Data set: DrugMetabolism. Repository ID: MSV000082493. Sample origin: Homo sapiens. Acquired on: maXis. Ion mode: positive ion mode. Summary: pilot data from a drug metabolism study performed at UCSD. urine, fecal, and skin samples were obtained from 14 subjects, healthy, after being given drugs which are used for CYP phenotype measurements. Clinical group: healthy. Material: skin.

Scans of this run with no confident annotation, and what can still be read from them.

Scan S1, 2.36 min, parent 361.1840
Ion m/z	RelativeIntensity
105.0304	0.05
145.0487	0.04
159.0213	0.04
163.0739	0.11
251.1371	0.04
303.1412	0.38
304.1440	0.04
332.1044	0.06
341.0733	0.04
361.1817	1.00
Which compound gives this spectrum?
[M+Na]+ of C16H26N4O4, probably Torbafylline, CCOCn1cnc2c1c(=O)n(CCCCC(C)(C)O)c(=O)n2C. Estimated probability 0.83.
Chance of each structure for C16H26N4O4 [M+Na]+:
  Torbafylline, CCOCn1cnc2c1c(=O)n(CCCCC(C)(C)O)c(=O)n2C (83%)
  something else (17%)

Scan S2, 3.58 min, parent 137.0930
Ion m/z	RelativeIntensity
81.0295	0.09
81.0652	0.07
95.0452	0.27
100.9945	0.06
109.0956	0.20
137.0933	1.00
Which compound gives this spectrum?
Best ion formula, uncertain: C7H14NaO+. Another ion of the same compound would help confirm this. Estimated probability 0.59.
Annotated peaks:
  m/z 81.0295 C3H6NaO+
  m/z 95.0452 C4H8NaO+
  m/z 137.0933 precursor

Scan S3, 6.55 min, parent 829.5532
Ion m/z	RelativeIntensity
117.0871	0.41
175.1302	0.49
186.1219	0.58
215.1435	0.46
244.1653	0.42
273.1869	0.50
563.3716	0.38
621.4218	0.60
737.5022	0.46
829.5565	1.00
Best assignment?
Best ion formula, uncertain: C47H83KO7P+. Another ion of the same compound would help confirm this.

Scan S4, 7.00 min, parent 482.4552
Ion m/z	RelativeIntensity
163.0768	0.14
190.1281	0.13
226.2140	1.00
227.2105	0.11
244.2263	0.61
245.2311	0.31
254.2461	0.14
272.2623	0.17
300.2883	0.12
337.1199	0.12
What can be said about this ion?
C30H60NO3+; most likely C30H59NO3 as [M+H]+. No structure assigned. A better scan would help confirm this. Estimated probability 0.89.
Annotated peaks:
  m/z 226.2140 C14H28NO+
  m/z 244.2263 C14H30NO2+
  m/z 254.2461 C16H32NO+
  m/z 300.2883 C18H38NO2+
